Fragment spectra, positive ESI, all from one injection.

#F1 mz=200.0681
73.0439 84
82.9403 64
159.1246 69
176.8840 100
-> Composition C7H15KNO3+; not identified further. Another ion of the same compound would help confirm this. Eluted at 9.1 min. Energy setting: 35.

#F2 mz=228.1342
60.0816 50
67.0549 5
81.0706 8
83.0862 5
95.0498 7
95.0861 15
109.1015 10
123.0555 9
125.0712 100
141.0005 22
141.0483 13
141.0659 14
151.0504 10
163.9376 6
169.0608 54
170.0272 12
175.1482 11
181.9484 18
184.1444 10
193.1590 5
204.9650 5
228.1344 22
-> Mass differences fit CO2 to 184.1444, C3H9N to 169.0608. Small ions: 169.0608 C7H9N2O3+, 141.0659 C6H9N2O2+, 125.0712 C6H9N2O+, 123.0555 C6H7N2O+, 95.0861 C7H11+, 95.0498 C6H7O+, 83.0862 C6H11+, 81.0706 C6H9+, 67.0549 C5H7+. Eluted at 9.1 min. Energy setting: 35.

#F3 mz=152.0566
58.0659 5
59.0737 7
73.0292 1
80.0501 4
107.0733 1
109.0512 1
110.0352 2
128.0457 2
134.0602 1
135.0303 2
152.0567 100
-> Small ions: 135.0303 C5H3N4O+, 110.0352 C4H4N3O+, 109.0512 C4H5N4+, 73.0292 C3H5O2+. The spectrum may be mixed. Eluted at 9.5 min. Energy setting: 35.

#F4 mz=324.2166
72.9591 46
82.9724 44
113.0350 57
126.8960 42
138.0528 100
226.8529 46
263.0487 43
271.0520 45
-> Ion formula probably C18H30NO4+. Some main peaks are unassigned, so the spectrum may be mixed. Eluted at 9.7 min. Energy setting: 35.

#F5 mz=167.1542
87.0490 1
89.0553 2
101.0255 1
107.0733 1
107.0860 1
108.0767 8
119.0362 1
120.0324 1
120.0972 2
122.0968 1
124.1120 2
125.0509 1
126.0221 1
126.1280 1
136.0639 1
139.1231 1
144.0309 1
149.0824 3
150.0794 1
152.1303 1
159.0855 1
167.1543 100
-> Ion formula probably C10H19N2+. A better scan would help confirm this. The spectrum may be mixed. Eluted at 10.0 min. Energy setting: 35.

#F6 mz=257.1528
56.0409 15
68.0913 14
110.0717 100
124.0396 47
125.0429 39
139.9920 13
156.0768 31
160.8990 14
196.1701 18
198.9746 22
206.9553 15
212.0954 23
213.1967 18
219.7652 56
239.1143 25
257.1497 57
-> Mass differences fit C2H7N to 212.0954. Small ions: 110.0717 C5H8N3+. Possible markers: 110.0717 (histidine immonium). Eluted at 10.0 min. Energy setting: 35.

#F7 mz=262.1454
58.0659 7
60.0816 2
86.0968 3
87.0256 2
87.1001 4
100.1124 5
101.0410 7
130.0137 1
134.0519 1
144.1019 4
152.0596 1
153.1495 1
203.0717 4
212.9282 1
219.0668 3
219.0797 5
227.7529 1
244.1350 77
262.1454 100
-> Mass differences fit H2O to 244.1350. Small ions: 144.1019 C7H14NO2+, 100.1124 C6H14N+. Eluted at 10.4 min. Energy setting: 35.

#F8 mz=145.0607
57.0455 30 C2H5N2+
58.0295 12 C2H4NO+
60.0815 3
62.9298 1
71.0610 2
73.0291 1
75.0560 12 C2H7N2O+
76.0399 2
83.0611 2 C4H7N2+
83.0638 1
85.0291 1
87.0447 4 C4H7O2+
98.0605 3
99.0558 58 C4H7N2O+
99.0637 12
100.0398 22 C4H6NO2+
100.0635 4
103.0507 2
104.0345 1
117.0742 1
121.9664 9
145.0609 100 C5H9N2O3+ precursor
-> C5H9N2O3+; most likely C5H8N2O3 as [M+H]+. No structure assigned. Eluted at 10.5 min. Energy setting: 35.
Candidates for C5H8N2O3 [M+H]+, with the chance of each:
0.09 CC1=NC(C(=O)O)CON1 (in silico)
0.03 2-amino-3-imino-4-oxopentanoic acid, CC(=O)C(=N)C(N)C(=O)O
0.88 something else

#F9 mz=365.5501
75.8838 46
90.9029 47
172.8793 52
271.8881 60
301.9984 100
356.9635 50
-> Reads as inorganic or metal-containing ion. Eluted at 10.5 min. Energy setting: 35.

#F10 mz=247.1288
60.0815 6 C3H10N+
60.8896 5
67.0247 6
72.0815 6 C4H10N+
76.0564 5
82.0659 7 C5H8N+
86.0971 100 C5H12N+
97.9641 5
98.9848 44
128.0711 13 C6H10NO2+
158.9005 6
173.0212 21
201.1244 7 C9H17N2O3+
204.1027 5
220.8106 20
247.1276 10 C10H19N2O5+ precursor
-> Ion formula probably C10H19N2O5+. Class: Carboxylic acids and derivatives. Eluted at 10.5 min. Energy setting: 35.
Candidates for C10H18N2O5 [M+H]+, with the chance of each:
0.13 Ile-Asp, CCC(C)C(N)C(=O)NC(CC(=O)O)C(=O)O
0.08 Leu-Asp, CC(C)CC(N)C(=O)NC(CC(=O)O)C(=O)O
0.03 beta-Aspartylleucine, CC(C)CC(NC(=O)CC(N)C(=O)O)C(=O)O
0.76 something else

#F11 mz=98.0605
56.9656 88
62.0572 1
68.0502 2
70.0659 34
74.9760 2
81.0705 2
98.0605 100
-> Mass differences fit CO to 70.0659. Small ions: 70.0659 C4H8N+. Possible markers: 70.0659 (proline immonium). Eluted at 10.5 min. Energy setting: 35.

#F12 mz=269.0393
66.9801 2
113.1033 2
113.8778 2
115.0366 5 C3H8NaO3+
120.9621 1
156.9746 5
174.9851 5
176.9924 36 C3H7NaO5P+
182.9900 3
195.0033 10 C3H9NaO6P+
201.0015 2
208.0058 2
213.0007 22
219.1996 8
231.0116 7
240.8602 4
251.0294 3 C6H13NaO7P+
269.0396 100 C6H15NaO8P+ precursor
-> Tentatively glycero-3-phospho-(1'-glycerol), O=P(O)(OCC(O)CO)OCC(O)CO (C6H15O8P, [M+Na]+). Another ion of the same compound would help confirm this. Eluted at 11.0 min. Energy setting: 35.

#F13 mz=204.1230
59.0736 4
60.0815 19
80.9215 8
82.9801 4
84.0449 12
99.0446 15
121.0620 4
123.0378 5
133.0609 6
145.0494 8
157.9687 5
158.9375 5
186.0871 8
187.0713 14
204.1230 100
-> Ion formula probably C9H18NO4+. Eluted at 11.0 min. Energy setting: 35.

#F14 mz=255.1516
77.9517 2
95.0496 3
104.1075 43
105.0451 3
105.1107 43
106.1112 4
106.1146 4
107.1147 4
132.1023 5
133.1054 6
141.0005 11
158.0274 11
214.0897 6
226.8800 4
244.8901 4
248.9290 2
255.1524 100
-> Small ions: 104.1075 C5H14NO+, 95.0496 C6H7O+. Possible markers: 104.1075 (choline). Eluted at 11.0 min. Energy setting: 35.

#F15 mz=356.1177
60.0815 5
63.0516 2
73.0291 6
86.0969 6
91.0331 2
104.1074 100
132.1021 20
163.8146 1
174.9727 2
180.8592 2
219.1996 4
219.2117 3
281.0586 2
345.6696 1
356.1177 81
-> Small ions: 132.1021 C6H14NO2+, 104.1074 C5H14NO+, 86.0969 C5H12N+, 73.0291 C3H5O2+. Possible markers: 104.1074 (choline). Tentative formulas, best first: C12H22NO11+ 0.26. Eluted at 11.1 min. Energy setting: 35.

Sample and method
Acquired on: Q Exactive
Time: 24 hours
Method: HILIC positive mode DDA
Material: marine particulate matter on filter
Treatment: 13C7,15N-labelled homarine
Latitude and longitude as deposited: 48.15 N, 123.01 W
Dose: 90 nM
Setting: Puget Sound seawater, 8 m depth, summer
Title: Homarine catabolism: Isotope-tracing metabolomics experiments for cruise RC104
